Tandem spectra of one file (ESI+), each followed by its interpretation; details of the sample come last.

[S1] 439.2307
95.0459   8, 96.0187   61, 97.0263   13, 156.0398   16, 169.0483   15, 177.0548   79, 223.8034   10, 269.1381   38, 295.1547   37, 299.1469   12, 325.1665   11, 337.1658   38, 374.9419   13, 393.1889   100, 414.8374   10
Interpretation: C21H36NaO8+; most likely C21H36O8 as [M+Na]+. No structure assigned. Eluted at 4.4 min.
Peaks:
- 97.0263 C3H6NaO2+
- 169.0483 C6H10NaO4+
- 177.0548 C10H9O3+
- 269.1381 C14H21O5+
- 295.1547 C16H23O5+
- 299.1469 C13H24NaO6+
- 325.1665 C17H25O6+
- 337.1658 C18H25O6+
- 393.1889 C19H30NaO7+ (loss of C2H6O)

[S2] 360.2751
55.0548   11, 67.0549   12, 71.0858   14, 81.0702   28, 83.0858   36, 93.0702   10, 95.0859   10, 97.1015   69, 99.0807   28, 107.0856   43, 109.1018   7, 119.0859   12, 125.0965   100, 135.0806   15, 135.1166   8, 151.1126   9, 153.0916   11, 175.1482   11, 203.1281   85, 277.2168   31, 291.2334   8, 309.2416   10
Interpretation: C19H38NO5+; most likely C19H34O5 as [M+NH4]+. No structure assigned. Eluted at 6.6 min.
Peaks:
- 55.0548 C4H7+
- 67.0549 C5H7+
- 71.0858 C5H11+
- 81.0702 C6H9+
- 83.0858 C6H11+
- 93.0702 C7H9+
- 95.0859 C7H11+
- 97.1015 C7H13+
- 99.0807 C6H11O+
- 107.0856 C8H11+
- 109.1018 C8H13+
- 119.0859 C9H11+
- 125.0965 C8H13O+
- 135.0806 C9H11O+
- 135.1166 C10H15+
- 151.1126 C10H15O+
- 153.0916 C9H13O2+
- 175.1482 C13H19+
- 203.1281 C10H19O4+
- 277.2168 C18H29O2+ (loss of CH9NO3)
Possible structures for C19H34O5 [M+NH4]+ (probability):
- 10-nonanoyloxy-10-oxodecanoic acid, CCCCCCCCC(=O)OC(=O)CCCCCCCCC(=O)O (0.08)
- 9-decanoyloxy-9-oxononanoic acid, CCCCCCCCCC(=O)OC(=O)CCCCCCCC(=O)O (0.04)
- none of these (0.88)

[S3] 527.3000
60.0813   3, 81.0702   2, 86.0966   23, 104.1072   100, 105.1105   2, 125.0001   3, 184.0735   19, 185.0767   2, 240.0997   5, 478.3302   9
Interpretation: Low-mass fragments fit 104.1072 C5H14NO+, 86.0966 C5H12N+. Commonly read as 104.1072 (choline), though other structures fit. Eluted at 6.3 min.

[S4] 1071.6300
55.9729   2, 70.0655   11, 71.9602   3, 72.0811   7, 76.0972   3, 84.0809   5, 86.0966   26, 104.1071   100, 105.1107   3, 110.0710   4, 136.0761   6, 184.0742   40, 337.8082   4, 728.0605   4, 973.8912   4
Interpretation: Low-mass fragments fit 136.0761 C8H10NO+, 104.1071 C5H14NO+, 86.0966 C5H12N+, 84.0809 C5H10N+, 72.0811 C4H10N+, 70.0655 C4H8N+. Commonly read as 104.1071 (choline), though other structures fit. Eluted at 6.1 min.

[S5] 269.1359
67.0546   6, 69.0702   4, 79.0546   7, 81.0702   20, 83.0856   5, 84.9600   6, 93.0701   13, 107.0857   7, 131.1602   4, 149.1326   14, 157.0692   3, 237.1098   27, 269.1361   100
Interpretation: Mass differences fit CH4O to 237.1098. Low-mass fragments fit 107.0857 C8H11+, 93.0701 C7H9+, 83.0856 C6H11+, 81.0702 C6H9+, 79.0546 C6H7+, 69.0702 C5H9+, 67.0546 C5H7+. Formula candidates: C12H22NaO5+ 0.14. Eluted at 4.3 min.

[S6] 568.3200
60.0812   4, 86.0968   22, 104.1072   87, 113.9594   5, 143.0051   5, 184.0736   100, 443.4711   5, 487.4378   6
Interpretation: Low-mass fragments fit 104.1072 C5H14NO+, 86.0968 C5H12N+. Commonly read as 104.1072 (choline), though other structures fit. Formula candidates: C33H47NO5P+ 0.16. Eluted at 4.7 min.

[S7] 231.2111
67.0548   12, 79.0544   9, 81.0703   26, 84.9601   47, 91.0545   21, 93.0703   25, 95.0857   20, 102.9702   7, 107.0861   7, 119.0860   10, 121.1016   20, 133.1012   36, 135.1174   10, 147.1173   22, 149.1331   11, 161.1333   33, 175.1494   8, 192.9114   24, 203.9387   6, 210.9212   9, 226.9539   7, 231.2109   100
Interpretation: The ion is C17H27+. Eluted at 6.6 min.
Peaks:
- 67.0548 C5H7+
- 79.0544 C6H7+
- 81.0703 C6H9+
- 91.0545 C7H7+
- 93.0703 C7H9+
- 95.0857 C7H11+
- 107.0861 C8H11+
- 119.0860 C9H11+
- 121.1016 C9H13+
- 133.1012 C10H13+ (loss of C7H14)
- 135.1174 C10H15+ (loss of C7H12)
- 147.1173 C11H15+ (loss of C6H12)
- 149.1331 C11H17+ (loss of C6H10)
- 161.1333 C12H17+ (loss of C5H10)
- 175.1494 C13H19+ (loss of C4H8)
- 231.2109 C17H27+ precursor

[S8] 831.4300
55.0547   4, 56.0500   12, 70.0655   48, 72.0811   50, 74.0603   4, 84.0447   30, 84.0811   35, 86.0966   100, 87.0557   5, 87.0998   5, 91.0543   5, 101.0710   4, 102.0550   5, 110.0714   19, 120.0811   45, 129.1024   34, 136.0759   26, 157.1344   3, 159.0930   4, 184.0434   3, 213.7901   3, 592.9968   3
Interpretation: Low-mass fragments fit 129.1024 C6H13N2O+, 120.0811 C8H10N+, 110.0714 C5H8N3+, 102.0550 C4H8NO2+, 87.0557 C3H7N2O+, 86.0966 C5H12N+, 84.0811 C5H10N+, 84.0447 C4H6NO+, 72.0811 C4H10N+, 70.0655 C4H8N+, 56.0500 C3H6N+. Commonly read as 120.0811 (phenylalanine immonium), 110.0714 (histidine immonium), 86.0966 (leucine or isoleucine immonium), though other structures fit. Eluted at 5.5 min.

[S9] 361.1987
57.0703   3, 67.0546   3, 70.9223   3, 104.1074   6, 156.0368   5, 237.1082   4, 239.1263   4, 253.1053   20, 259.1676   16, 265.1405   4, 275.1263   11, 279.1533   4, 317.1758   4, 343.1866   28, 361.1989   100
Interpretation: C19H30NaO5+; most likely C19H30O5 as [M+Na]+. No structure assigned. This scan alone may not settle the call. Eluted at 6.2 min.
Peaks:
- 57.0703 C4H9+
- 67.0546 C5H7+
- 239.1263 C11H20NaO4+
- 253.1053 C11H18NaO5+
- 259.1676 C15H24NaO2+
- 265.1405 C13H22NaO4+ (loss of C6H8O)
- 275.1263 C14H20NaO4+ (loss of C5H10O)
- 361.1989 C19H30NaO5+ precursor

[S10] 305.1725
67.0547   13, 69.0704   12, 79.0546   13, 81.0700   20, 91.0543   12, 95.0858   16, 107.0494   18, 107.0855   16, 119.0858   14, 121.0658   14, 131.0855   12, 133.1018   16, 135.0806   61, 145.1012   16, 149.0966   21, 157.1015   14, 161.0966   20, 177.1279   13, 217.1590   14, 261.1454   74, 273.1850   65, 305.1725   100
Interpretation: Best ion formula, uncertain: C16H26NaO4+. Eluted at 6.5 min.
Peaks:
- 67.0547 C5H7+
- 69.0704 C5H9+
- 79.0546 C6H7+
- 81.0700 C6H9+
- 91.0543 C7H7+
- 95.0858 C7H11+
- 107.0494 C7H7O+
- 107.0855 C8H11+
- 119.0858 C9H11+
- 121.0658 C8H9O+
- 131.0855 C10H11+
- 133.1018 C10H13+
- 135.0806 C9H11O+
- 145.1012 C11H13+
- 149.0966 C10H13O+
- 157.1015 C12H13+
- 161.0966 C11H13O+
- 177.1279 C12H17O+
- 217.1590 C15H21O+ (loss of CH5NaO3)
- 261.1454 C14H22NaO3+ (loss of C2H4O)
- 305.1725 C16H26NaO4+ precursor

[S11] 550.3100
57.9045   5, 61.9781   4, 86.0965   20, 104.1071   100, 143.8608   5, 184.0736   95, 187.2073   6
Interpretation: Low-mass fragments fit 104.1071 C5H14NO+, 86.0965 C5H12N+. Commonly read as 104.1071 (choline), though other structures fit. Eluted at 4.9 min.

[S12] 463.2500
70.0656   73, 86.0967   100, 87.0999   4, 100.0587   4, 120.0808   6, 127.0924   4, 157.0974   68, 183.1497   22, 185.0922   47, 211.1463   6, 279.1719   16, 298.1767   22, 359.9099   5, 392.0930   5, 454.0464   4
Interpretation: Low-mass fragments fit 120.0808 C8H10N+, 86.0967 C5H12N+, 70.0656 C4H8N+. Commonly read as 86.0967 (leucine or isoleucine immonium), 70.0656 (proline immonium), though other structures fit. Eluted at 4.4 min.

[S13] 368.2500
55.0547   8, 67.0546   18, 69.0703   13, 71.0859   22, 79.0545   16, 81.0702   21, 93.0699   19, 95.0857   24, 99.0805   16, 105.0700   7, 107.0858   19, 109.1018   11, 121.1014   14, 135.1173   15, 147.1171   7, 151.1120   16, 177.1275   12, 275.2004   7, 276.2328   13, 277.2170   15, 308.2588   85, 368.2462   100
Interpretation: Low-mass fragments fit 151.1120 C10H15O+, 147.1171 C11H15+, 135.1173 C10H15+, 121.1014 C9H13+, 109.1018 C8H13+, 107.0858 C8H11+, 105.0700 C8H9+, 95.0857 C7H11+, 93.0699 C7H9+, 81.0702 C6H9+, 79.0545 C6H7+, 71.0859 C5H11+, 69.0703 C5H9+, 67.0546 C5H7+, 55.0547 C4H7+. Eluted at 4.9 min.

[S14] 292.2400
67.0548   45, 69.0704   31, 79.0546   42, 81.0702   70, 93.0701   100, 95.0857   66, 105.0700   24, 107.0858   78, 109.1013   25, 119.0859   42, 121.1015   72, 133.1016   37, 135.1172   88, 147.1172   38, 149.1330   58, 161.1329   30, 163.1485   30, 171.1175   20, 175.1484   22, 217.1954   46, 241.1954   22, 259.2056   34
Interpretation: Low-mass fragments fit 163.1485 C12H19+, 161.1329 C12H17+, 149.1330 C11H17+, 147.1172 C11H15+, 135.1172 C10H15+, 133.1016 C10H13+, 121.1015 C9H13+, 119.0859 C9H11+, 109.1013 C8H13+, 107.0858 C8H11+, 105.0700 C8H9+, 95.0857 C7H11+, 93.0701 C7H9+, 81.0702 C6H9+, 79.0546 C6H7+, 69.0704 C5H9+, 67.0548 C5H7+. Eluted at 6.5 min.

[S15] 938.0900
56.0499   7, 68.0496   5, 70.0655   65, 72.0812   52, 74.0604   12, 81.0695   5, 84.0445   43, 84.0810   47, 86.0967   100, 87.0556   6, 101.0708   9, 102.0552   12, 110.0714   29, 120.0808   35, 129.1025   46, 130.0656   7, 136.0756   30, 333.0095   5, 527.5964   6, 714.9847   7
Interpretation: Low-mass fragments fit 130.0656 C9H8N+, 129.1025 C6H13N2O+, 120.0808 C8H10N+, 110.0714 C5H8N3+, 102.0552 C4H8NO2+, 101.0708 C4H9N2O+, 87.0556 C3H7N2O+, 86.0967 C5H12N+, 84.0810 C5H10N+, 84.0445 C4H6NO+, 81.0695 C6H9+, 74.0604 C3H8NO+, 72.0812 C4H10N+, 70.0655 C4H8N+, 68.0496 C4H6N+, 56.0499 C3H6N+. Commonly read as 120.0808 (phenylalanine immonium), 110.0714 (histidine immonium), 86.0967 (leucine or isoleucine immonium), though other structures fit. Eluted at 5.1 min.

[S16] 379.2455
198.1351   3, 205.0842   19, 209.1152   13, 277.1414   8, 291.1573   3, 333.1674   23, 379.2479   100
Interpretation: Best ion formula, uncertain: C20H36NaO5+. Another ion of the same compound would help confirm this. Eluted at 5.5 min.
Peaks:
- 205.0842 C10H14NaO3+
- 209.1152 C10H18NaO3+
- 277.1414 C14H22NaO4+
- 291.1573 C15H24NaO4+ (loss of C5H12O)
- 379.2479 C20H36NaO5+ precursor

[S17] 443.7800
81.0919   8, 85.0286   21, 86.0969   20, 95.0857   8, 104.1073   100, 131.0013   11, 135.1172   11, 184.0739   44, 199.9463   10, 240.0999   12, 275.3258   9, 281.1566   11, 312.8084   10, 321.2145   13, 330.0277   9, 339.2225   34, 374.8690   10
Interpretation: Low-mass fragments fit 135.1172 C10H15+, 104.1073 C5H14NO+, 95.0857 C7H11+, 86.0969 C5H12N+, 85.0286 C4H5O2+. Commonly read as 104.1073 (choline), though other structures fit. Eluted at 6.4 min.

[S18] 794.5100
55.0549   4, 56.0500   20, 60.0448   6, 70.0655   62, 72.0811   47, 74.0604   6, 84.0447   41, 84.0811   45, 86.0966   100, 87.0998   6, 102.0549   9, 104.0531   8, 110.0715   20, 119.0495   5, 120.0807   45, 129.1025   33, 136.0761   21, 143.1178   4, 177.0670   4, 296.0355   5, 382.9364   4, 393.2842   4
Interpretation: Low-mass fragments fit 136.0761 C8H10NO+, 129.1025 C6H13N2O+, 120.0807 C8H10N+, 110.0715 C5H8N3+, 102.0549 C4H8NO2+, 86.0966 C5H12N+, 84.0811 C5H10N+, 84.0447 C4H6NO+, 74.0604 C3H8NO+, 72.0811 C4H10N+, 70.0655 C4H8N+, 60.0448 C2H6NO+, 56.0500 C3H6N+. Commonly read as 136.0761 (tyrosine immonium), 120.0807 (phenylalanine immonium), 110.0715 (histidine immonium), though other structures fit. Eluted at 5.4 min.

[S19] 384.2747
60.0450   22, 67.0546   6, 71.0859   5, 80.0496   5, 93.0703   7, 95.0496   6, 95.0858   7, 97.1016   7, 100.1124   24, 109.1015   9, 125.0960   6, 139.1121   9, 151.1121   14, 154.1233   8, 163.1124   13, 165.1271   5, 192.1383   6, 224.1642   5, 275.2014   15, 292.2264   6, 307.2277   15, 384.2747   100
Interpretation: Best ion formula, uncertain: C21H38NO5+. This scan alone may not settle the call. Eluted at 6.1 min.
Peaks:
- 60.0450 C2H6NO+
- 67.0546 C5H7+
- 71.0859 C5H11+
- 80.0496 C5H6N+
- 93.0703 C7H9+
- 95.0496 C6H7O+
- 95.0858 C7H11+
- 97.1016 C7H13+
- 100.1124 C6H14N+
- 109.1015 C8H13+
- 125.0960 C8H13O+
- 139.1121 C9H15O+
- 151.1121 C10H15O+
- 154.1233 C9H16NO+
- 163.1124 C11H15O+
- 165.1271 C11H17O+
- 192.1383 C12H18NO+
- 224.1642 C13H22NO2+
- 275.2014 C18H27O2+
- 292.2264 C18H30NO2+ (loss of C3H8O3)
- 307.2277 C19H31O3+ (loss of C2H7NO2)
- 384.2747 C21H38NO5+ precursor

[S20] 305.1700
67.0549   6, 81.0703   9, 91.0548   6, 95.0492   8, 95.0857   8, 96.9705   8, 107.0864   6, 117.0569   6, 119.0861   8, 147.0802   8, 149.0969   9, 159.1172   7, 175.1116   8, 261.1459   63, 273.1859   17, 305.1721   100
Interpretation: Low-mass fragments fit 159.1172 C12H15+, 149.0969 C10H13O+, 119.0861 C9H11+, 107.0864 C8H11+, 95.0857 C7H11+, 95.0492 C6H7O+, 91.0548 C7H7+, 81.0703 C6H9+, 67.0549 C5H7+. Formula candidates: C13H25N2O6+ 0.30. Eluted at 5.4 min.

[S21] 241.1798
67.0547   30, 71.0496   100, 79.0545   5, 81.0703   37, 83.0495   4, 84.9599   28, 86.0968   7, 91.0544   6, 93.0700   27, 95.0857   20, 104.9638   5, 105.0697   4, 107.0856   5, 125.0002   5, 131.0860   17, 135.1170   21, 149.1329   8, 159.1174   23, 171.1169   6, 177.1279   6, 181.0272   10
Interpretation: C14H25O3+; most likely C14H24O3 as [M+H]+. No structure assigned. Eluted at 5.8 min.
Peaks:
- 67.0547 C5H7+
- 71.0496 C4H7O+
- 79.0545 C6H7+
- 81.0703 C6H9+
- 91.0544 C7H7+
- 93.0700 C7H9+
- 95.0857 C7H11+
- 107.0856 C8H11+
- 131.0860 C10H11+
- 135.1170 C10H15+
- 149.1329 C11H17+ (loss of C3H8O3)
- 159.1174 C12H15+ (loss of C2H10O3)
- 171.1169 C13H15+ (loss of CH10O3)
- 177.1279 C12H17O+ (loss of C2H8O2)
Possible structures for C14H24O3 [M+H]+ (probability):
- methyl 12-methoxydodeca-9,11-dienoate, COC=CC=CCCCCCCCC(=O)OC (0.20)
- none of these (0.80)

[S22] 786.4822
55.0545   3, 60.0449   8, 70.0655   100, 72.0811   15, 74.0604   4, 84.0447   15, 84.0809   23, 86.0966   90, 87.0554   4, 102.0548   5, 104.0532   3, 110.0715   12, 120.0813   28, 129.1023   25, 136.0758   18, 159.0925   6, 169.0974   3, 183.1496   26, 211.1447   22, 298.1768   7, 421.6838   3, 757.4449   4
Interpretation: Low-mass fragments fit 159.0925 C10H11N2+, 120.0813 C8H10N+, 110.0715 C5H8N3+, 102.0548 C4H8NO2+, 86.0966 C5H12N+, 84.0809 C5H10N+, 84.0447 C4H6NO+, 72.0811 C4H10N+, 70.0655 C4H8N+, 60.0449 C2H6NO+. Commonly read as 120.0813 (phenylalanine immonium), 86.0966 (leucine or isoleucine immonium), 84.0809 (lysine or pipecolate immonium), though other structures fit. Eluted at 4.4 min.

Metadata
Organism: Mus musculus
Instrument: Q Exactive
Study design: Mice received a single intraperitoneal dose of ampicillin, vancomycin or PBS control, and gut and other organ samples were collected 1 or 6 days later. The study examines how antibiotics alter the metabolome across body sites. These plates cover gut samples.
Sample: method: reverse phase C18, positive ESI, Q Exactive; material: stomach; extract: methanol-water (1:1)
Title: ABX 3D Mouse Plates 1-16
